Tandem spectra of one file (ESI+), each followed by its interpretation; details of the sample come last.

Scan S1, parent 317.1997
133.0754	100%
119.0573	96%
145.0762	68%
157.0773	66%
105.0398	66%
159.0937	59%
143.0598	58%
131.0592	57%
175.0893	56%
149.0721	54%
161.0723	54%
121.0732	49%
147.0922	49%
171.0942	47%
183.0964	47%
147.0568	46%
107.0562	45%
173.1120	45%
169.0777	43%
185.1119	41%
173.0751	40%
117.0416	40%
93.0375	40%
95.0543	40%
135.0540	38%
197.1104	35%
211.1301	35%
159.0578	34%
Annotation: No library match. No formula scored well. Low-mass fragments fit 143.0598 C9H7N2+, 133.0754 C8H9N2+. Observed at 2.7 min.

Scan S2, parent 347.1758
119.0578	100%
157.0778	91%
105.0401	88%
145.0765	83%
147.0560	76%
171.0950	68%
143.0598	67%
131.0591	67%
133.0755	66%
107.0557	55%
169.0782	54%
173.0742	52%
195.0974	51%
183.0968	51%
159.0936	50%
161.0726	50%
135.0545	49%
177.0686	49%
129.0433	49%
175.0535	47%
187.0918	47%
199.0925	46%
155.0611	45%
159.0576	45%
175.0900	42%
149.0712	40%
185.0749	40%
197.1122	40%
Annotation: Tentative composition C22H23N2O2+. Another ion of the same compound would help confirm this. Much of the strong signal is not assigned to this ion. Observed at 2.7 min.

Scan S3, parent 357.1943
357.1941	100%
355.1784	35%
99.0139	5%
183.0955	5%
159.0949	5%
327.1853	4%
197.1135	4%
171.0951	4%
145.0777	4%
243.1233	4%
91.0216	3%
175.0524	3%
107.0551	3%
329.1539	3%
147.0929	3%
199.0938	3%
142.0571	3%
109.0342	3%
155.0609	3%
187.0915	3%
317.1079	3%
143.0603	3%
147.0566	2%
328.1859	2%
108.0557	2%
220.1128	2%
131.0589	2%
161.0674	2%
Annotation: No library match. Tentative formulas, best first: C17H30N2O4P+ (32% of fragment height). Low-mass fragments fit 155.0609 C10H7N2+, 143.0603 C9H7N2+, 108.0557 C5H6N3+. Observed at 2.8 min.

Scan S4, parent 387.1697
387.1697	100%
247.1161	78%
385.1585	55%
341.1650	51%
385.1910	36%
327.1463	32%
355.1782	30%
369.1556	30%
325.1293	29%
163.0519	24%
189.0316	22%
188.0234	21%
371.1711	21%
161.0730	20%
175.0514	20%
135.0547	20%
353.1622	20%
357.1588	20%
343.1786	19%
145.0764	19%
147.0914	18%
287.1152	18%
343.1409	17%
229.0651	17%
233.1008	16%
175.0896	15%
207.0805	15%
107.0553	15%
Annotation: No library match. No formula scored well. Mass differences fit CH2O to 357.1588, CO2 to 343.1786. Observed at 2.9 min.

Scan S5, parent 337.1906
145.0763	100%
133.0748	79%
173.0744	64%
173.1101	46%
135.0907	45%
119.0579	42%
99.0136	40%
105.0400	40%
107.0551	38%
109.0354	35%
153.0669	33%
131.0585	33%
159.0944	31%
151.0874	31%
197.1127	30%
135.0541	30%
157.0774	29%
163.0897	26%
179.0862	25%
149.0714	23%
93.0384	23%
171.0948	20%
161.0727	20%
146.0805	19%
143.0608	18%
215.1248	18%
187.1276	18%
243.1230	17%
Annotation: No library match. No formula scored well. Low-mass fragments fit 143.0608 C9H7N2+. Observed at 2.9 min.

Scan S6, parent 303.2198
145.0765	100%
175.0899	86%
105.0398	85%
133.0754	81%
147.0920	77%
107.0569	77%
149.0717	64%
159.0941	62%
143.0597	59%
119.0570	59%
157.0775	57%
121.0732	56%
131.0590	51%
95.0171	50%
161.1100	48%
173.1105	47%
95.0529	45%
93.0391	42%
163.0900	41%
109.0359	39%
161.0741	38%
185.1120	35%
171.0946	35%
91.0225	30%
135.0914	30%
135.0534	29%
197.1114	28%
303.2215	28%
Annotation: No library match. No formula scored well. Observed at 3.0 min.

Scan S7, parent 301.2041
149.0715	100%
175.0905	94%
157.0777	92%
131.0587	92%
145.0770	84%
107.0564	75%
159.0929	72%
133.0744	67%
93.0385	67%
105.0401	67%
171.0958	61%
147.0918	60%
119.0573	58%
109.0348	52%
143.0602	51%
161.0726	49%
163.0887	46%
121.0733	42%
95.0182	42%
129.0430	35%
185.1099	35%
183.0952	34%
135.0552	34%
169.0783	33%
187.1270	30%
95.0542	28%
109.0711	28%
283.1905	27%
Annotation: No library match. No formula scored well. Low-mass fragments fit 143.0602 C9H7N2+. Observed at 3.0 min.

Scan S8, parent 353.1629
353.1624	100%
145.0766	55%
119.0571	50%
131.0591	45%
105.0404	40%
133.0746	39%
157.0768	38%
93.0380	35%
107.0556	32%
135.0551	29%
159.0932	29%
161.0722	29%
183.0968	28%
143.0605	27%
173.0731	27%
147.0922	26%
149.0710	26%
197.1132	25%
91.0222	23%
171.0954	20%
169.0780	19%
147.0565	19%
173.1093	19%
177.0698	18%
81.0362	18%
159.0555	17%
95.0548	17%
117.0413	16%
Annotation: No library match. No formula scored well. Low-mass fragments fit 143.0605 C9H7N2+. Observed at 3.0 min.

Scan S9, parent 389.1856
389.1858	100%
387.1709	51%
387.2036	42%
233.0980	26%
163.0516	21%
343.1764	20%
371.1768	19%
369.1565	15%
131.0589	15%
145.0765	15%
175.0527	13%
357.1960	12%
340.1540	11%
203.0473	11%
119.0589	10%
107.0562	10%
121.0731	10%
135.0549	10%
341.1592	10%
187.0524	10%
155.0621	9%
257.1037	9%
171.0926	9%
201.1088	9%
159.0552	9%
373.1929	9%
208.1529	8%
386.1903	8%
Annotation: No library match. No formula scored well. Observed at 3.1 min.

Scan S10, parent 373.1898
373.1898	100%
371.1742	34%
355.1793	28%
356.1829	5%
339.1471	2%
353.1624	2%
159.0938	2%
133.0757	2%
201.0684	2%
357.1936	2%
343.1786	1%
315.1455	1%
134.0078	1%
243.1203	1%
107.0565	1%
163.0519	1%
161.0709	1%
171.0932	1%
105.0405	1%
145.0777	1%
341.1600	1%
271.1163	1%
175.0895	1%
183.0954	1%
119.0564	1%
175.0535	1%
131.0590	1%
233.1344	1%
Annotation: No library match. Tentative formulas, best first: C18H30ClN2O4+ (74% of fragment height). Mass differences fit H2O to 355.1793. Observed at 3.2 min.

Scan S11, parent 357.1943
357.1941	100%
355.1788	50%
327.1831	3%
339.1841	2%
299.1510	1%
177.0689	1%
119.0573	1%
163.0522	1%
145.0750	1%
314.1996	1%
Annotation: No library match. Tentative formulas, best first: C17H30N2O4P+ (61% of fragment height). Top candidate: [M+H]+ of C17H29N2O4P. Under C17H30N2O4P+: fragments: 339.1841 C17H28N2O3P+, 327.1831 C16H28N2O3P+. Observed at 3.3 min.

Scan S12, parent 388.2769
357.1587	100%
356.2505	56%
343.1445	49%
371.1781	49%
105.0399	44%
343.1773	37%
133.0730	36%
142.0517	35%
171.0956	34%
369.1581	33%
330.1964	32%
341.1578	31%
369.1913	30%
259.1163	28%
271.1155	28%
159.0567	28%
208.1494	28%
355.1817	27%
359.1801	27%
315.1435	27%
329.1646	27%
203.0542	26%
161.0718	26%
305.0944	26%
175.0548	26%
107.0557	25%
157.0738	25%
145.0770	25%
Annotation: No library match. No formula scored well. Mass differences fit CH4O to 356.2505. Observed at 3.4 min.

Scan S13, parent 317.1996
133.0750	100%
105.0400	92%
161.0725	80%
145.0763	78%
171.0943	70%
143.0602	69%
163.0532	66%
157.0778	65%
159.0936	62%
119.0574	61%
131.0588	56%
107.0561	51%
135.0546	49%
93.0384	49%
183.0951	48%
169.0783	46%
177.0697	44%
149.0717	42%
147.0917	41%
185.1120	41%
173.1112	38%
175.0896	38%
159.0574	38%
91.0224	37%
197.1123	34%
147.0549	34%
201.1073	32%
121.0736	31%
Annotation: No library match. No formula scored well. Low-mass fragments fit 143.0602 C9H7N2+. Observed at 3.4 min.

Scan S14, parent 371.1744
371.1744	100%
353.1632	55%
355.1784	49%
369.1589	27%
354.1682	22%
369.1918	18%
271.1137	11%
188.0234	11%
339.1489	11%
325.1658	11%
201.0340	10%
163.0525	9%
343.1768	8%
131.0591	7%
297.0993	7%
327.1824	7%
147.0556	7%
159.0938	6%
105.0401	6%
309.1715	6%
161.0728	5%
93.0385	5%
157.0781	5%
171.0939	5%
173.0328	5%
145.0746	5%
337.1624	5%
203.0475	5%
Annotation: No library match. No formula scored well. Mass differences fit H2O to 353.1632. Observed at 3.4 min.

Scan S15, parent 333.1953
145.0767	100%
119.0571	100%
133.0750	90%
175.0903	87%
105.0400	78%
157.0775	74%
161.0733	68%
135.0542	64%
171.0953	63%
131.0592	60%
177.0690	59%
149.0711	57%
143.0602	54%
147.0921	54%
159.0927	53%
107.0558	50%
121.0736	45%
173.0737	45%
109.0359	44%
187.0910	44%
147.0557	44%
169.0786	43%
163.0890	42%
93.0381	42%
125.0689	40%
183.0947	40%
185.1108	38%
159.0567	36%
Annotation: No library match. No formula scored well. Low-mass fragments fit 143.0602 C9H7N2+. Observed at 3.4 min.

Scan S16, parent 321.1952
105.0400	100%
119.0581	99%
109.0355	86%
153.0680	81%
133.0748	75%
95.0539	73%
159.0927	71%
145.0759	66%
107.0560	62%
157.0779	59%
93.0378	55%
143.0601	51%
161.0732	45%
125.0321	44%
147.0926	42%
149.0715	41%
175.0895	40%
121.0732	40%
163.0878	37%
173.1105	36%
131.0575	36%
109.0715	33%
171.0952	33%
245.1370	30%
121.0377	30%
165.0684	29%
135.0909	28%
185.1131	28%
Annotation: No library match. No formula scored well. Low-mass fragments fit 143.0601 C9H7N2+. Observed at 3.5 min.

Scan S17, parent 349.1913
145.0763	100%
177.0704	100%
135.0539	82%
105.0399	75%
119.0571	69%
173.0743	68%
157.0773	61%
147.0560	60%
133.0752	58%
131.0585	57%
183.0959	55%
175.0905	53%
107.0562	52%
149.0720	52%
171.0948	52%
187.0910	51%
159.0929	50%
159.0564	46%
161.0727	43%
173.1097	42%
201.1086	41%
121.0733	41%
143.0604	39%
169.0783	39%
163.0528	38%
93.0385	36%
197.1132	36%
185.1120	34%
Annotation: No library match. No formula scored well. Low-mass fragments fit 143.0604 C9H7N2+. Observed at 3.6 min.

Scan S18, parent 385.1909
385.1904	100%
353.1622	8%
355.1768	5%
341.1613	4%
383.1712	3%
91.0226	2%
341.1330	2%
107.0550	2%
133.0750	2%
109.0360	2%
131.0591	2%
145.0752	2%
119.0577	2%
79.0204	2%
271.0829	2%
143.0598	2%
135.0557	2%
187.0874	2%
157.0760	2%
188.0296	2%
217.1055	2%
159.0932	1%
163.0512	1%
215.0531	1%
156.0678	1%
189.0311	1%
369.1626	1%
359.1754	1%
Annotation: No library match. No formula scored well. Low-mass fragments fit 143.0598 C9H7N2+. Observed at 3.6 min.

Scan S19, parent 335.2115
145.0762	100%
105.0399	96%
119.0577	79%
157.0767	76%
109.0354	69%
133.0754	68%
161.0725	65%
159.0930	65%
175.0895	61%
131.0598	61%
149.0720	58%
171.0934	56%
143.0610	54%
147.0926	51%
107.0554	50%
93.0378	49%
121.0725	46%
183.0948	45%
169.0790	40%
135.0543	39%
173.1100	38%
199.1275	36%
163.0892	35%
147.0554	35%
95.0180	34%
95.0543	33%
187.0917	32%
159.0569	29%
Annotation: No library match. No formula scored well. Observed at 3.7 min.

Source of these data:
Sample origin: Sarcophyton glaucum
Mass spectrometer: maXis
Sample metadata: method: C18 reverse phase, ESI positive, maXis; extract: dichloromethane-methanol (1:1); material: soft coral tissue, dried; genotype: clade D; latitude and longitude as deposited: 7.54 N, 134.47 E
Title: Sarcophyton coral samples from Palau
